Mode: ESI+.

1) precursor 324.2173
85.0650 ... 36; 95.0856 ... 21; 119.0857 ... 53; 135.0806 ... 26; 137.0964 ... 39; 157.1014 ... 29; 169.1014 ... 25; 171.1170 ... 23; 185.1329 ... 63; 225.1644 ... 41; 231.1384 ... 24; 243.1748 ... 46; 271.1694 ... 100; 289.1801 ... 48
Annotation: Low-mass fragments fit 137.0964 C9H13O+, 135.0806 C9H11O+, 119.0857 C9H11+, 95.0856 C7H11+, 85.0650 C5H9O+. Formula: undetermined. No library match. RT = 442 s

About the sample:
Source given for the study: environmental samples
Acquired on: Q Exactive
Study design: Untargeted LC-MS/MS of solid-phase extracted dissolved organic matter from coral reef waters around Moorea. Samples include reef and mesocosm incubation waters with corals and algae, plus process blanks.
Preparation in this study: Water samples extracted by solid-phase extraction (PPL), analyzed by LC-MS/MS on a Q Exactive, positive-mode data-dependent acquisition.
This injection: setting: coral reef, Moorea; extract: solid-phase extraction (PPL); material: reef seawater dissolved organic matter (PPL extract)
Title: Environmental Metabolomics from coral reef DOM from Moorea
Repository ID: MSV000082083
